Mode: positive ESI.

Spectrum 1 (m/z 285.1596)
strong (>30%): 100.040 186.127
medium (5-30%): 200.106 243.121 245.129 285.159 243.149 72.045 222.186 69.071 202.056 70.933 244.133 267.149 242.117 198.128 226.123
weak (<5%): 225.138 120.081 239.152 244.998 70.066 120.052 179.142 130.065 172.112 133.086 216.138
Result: C17H21N2O2+; most likely C17H20N2O2 as [M+H]+. No structure assigned. Retention time: 10.8 min.
Assigned peaks: m/z 285.159 C17H21N2O2+ (precursor); m/z 267.149 C17H19N2O+ (H2O lost); m/z 245.129 C14H17N2O2+ (C3H4 lost); m/z 244.133 C15H18NO2+ (C2H3N lost); m/z 243.149 C15H19N2O+ (C2H2O lost); m/z 242.117 C15H16NO2+ (C2H5N lost); m/z 226.123 C15H16NO+ (C2H5NO lost); m/z 225.138 C15H17N2+ (C2H4O2 lost); m/z 200.106 C13H14NO+ (C4H7NO lost); m/z 198.128 C14H16N+ (C3H5NO2 lost); m/z 186.127 C13H16N+ (C4H5NO2 lost); m/z 120.081 C8H10N+ (C9H11NO2 lost); m/z 100.040 C4H6NO2+ (C13H15N lost); m/z 72.045 C3H6NO+; m/z 70.066 C4H8N+; m/z 69.071 C5H9+

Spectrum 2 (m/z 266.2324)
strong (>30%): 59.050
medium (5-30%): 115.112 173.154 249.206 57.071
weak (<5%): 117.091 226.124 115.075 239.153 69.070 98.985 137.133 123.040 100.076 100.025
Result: [M+NH4]+ of C13H28O4; a weak lead is Tri(propylene glycol) butyl ether, CCCCOCC(C)OCC(C)OCC(C)O or something close to it. Likely class: Organooxygen compounds. Retention time: 10.8 min.
Assigned peaks: m/z 249.206 C13H29O4+ (NH3 lost); m/z 173.154 C10H21O2+ (C3H11NO2 lost); m/z 117.091 C6H13O2+ (C7H19NO2 lost); m/z 115.112 C7H15O+ (C6H17NO3 lost); m/z 59.050 C3H7O+; m/z 57.071 C4H9+
Candidates for C13H28O4 [M+NH4]+, with the chance of each: Tri(propylene glycol) butyl ether, CCCCOCC(C)OCC(C)OCC(C)O, p=0.37; 3-[3-(3-butoxypropoxy)propoxy]propan-1-ol, CCCCOCCCOCCCOCCCO, p=0.14; something else, p=0.49

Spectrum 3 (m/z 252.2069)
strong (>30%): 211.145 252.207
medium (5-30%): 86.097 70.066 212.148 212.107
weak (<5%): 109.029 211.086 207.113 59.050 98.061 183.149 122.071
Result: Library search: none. No formula scored well. Small ions: 86.097 C5H12N+, 70.066 C4H8N+. Commonly read as 86.097 (leucine or isoleucine immonium), though other structures fit. Retention time: 10.9 min.

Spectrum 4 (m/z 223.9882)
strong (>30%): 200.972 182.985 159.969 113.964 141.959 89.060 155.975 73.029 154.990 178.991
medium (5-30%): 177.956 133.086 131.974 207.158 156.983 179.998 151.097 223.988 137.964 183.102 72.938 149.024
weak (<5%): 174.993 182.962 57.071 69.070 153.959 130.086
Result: Reads as inorganic or metal-containing ion. Retention time: 10.9 min.

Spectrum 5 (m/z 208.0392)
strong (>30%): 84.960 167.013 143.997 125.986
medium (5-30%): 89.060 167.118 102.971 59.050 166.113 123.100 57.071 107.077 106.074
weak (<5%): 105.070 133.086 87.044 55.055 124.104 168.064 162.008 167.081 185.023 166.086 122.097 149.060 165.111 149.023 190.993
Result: Reads as calcium adduct ion (CaC7H10N3O2+). Retention time: 10.9 min.

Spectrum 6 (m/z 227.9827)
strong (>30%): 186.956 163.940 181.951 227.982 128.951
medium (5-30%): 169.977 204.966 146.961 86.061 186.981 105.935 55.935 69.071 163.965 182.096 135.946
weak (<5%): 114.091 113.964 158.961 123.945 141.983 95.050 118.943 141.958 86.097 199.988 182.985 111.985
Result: Reads as inorganic or metal-containing ion. Retention time: 10.9 min.

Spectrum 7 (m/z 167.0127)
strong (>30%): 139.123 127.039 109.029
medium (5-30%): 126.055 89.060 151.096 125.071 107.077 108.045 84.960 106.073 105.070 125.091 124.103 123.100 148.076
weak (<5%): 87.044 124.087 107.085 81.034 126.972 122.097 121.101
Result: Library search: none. No formula scored well. Retention time: 10.9 min.

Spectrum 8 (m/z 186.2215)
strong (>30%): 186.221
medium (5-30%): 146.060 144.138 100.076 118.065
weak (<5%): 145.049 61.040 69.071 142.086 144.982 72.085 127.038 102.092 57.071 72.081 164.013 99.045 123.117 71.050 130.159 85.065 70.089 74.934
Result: Composition C12H28N+; not identified further. Retention time: 10.9 min.

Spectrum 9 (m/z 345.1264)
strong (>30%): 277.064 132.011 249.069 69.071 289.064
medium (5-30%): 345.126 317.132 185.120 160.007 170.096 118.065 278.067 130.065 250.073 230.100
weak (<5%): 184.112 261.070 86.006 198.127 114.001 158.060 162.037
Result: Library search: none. Formula candidates: C18H21N2O3S+ 0.61. If right, neutral C18H20N2O3S, [M+H]+. Assuming C18H21N2O3S+: peaks explained: 317.132 C17H21N2O2S+, 289.064 C14H13N2O3S+, 277.064 C13H13N2O3S+, 261.070 C13H13N2O2S+, 249.069 C12H13N2O2S+, 230.100 C14H16NS+, 184.112 C13H14N+, 170.096 C12H12N+, 160.007 C5H6NO3S+, 132.011 C4H6NO2S+, 130.065 C9H8N+, 118.065 C8H8N+, 69.071 C5H9+. Mass differences fit CO to 317.132, C4H8 to 289.064, C5H8 to 277.064. Retention time: 10.9 min.

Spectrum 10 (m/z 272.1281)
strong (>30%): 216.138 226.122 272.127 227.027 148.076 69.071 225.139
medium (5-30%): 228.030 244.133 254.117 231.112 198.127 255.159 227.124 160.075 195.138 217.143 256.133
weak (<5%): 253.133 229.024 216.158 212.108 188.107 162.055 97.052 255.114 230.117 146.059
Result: C16H18NO3+; most likely C16H17NO3 as [M+H]+. No structure assigned. Retention time: 11.0 min.
Assigned peaks: m/z 272.127 C16H18NO3+ (precursor); m/z 254.117 C16H16NO2+ (H2O lost); m/z 244.133 C15H18NO2+ (CO lost); m/z 226.122 C15H16NO+ (CH2O2 lost); m/z 216.138 C14H18NO+ (C2O2 lost); m/z 198.127 C14H16N+ (C2H2O3 lost); m/z 160.075 C10H10NO+ (C6H8O2 lost); m/z 148.076 C9H10NO+ (C7H8O2 lost); m/z 69.071 C5H9+

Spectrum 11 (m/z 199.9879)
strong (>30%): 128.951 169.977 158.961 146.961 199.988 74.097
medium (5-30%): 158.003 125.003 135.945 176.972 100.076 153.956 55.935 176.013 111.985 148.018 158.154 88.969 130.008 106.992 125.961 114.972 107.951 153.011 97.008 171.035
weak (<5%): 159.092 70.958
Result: Reads as iron adduct ion (FeC5H8N2O3+). Retention time: 11.0 min.

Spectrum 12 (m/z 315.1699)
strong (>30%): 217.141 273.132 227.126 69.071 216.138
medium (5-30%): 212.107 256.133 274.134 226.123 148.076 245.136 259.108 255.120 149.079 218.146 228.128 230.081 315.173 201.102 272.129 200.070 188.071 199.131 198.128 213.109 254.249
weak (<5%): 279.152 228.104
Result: Composition C18H23N2O3+; not identified further. Another ion of the same compound would help confirm this. Much of the strong signal is not assigned to this ion. Retention time: 11.0 min.

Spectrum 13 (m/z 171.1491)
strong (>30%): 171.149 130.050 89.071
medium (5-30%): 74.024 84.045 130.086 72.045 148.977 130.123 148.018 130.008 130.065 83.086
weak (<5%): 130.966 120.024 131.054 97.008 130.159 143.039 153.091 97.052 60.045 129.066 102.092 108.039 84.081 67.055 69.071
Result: Ion formula probably C9H19N2O+. The call may need more than this one scan. Retention time: 11.1 min.

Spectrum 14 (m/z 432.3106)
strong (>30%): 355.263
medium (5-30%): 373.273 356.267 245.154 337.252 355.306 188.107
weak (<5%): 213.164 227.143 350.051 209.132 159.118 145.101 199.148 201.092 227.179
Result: Ion formula probably C26H42NO4+. Retention time: 11.1 min.
Assigned peaks: m/z 373.273 C24H37O3+ (C2H5NO lost); m/z 355.263 C24H35O2+ (C2H7NO2 lost); m/z 337.252 C24H33O+ (C2H9NO3 lost); m/z 245.154 C16H21O2+ (C10H21NO2 lost); m/z 227.143 C16H19O+; m/z 213.164 C16H21+; m/z 188.107 C12H14NO+

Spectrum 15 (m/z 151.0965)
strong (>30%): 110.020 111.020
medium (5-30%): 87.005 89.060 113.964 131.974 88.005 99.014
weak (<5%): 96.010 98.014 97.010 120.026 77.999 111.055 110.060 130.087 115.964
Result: Ion formula probably C6H15O4+. Much of the strong signal is not assigned to this ion. Retention time: 11.1 min.

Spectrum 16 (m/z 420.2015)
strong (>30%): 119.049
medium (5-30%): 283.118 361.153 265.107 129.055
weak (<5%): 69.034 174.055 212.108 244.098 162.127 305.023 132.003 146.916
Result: C22H30NO7+; most likely C22H26O7 as [M+NH4]+. No structure assigned. Retention time: 11.1 min.
Assigned peaks: m/z 361.153 C19H23NO6+•; m/z 283.118 C14H19O6+ (C8H11NO lost); m/z 265.107 C14H17O5+ (C8H13NO2 lost); m/z 129.055 C6H9O3+; m/z 119.049 C8H7O+; m/z 69.034 C4H5O+

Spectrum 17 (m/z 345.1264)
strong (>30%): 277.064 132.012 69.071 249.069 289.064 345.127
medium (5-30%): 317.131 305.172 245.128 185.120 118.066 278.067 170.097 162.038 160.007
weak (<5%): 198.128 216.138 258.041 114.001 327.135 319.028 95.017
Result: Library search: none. Formula candidates: C18H21N2O3S+ 0.65. If right, neutral C18H20N2O3S, [M+H]+. Assuming C18H21N2O3S+: assigned ions: 317.131 C17H21N2O2S+, 289.064 C14H13N2O3S+, 277.064 C13H13N2O3S+, 249.069 C12H13N2O2S+, 245.128 C14H17N2O2+, 216.138 C14H18NO+, 198.128 C14H16N+, 170.097 C12H12N+, 162.038 C9H8NS+, 132.012 C4H6NO2S+, 118.066 C8H8N+, 69.071 C5H9+. Mass differences fit CO to 317.131, C4H8 to 289.064, C5H8 to 277.064. Retention time: 11.1 min.

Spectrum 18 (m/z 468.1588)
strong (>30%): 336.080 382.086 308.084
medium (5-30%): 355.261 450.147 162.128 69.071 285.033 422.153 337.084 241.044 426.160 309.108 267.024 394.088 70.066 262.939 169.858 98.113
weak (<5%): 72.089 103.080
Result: Ion formula probably C24H26N3O5S+. Retention time: 11.1 min.
Assigned peaks: m/z 450.147 C24H24N3O4S+ (H2O lost); m/z 426.160 C23H26N2O4S+•; m/z 422.153 C23H24N3O3S+ (CH2O2 lost); m/z 382.086 C19H16N3O4S+ (C5H10O lost); m/z 336.080 C18H14N3O2S+ (C6H12O3 lost); m/z 308.084 C17H14N3OS+ (C7H12O4 lost); m/z 285.033 C14H9N2O3S+ (C10H17NO2 lost); m/z 241.044 C13H9N2OS+; m/z 162.128 C11H16N+; m/z 70.066 C4H8N+; m/z 69.071 C5H9+

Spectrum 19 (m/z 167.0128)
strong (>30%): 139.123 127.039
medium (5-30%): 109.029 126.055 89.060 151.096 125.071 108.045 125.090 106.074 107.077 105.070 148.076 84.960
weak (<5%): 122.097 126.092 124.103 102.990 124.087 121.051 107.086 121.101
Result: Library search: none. No formula scored well. Retention time: 11.2 min.

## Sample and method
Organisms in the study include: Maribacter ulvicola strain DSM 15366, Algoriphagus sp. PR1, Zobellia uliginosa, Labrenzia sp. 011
Study design: Marine bacteria were cultured in marine broth and extracted by solid-phase extraction with stepwise methanol elution (20, 50, 100%). The data are for metabolite profiling of the extracts, with no defined comparison.
Medium: marine broth
Extract: SPE with methanol steps (20, 50, 100%)
Dataset: SPE extracts of four marine bacteria cultured in marine broth
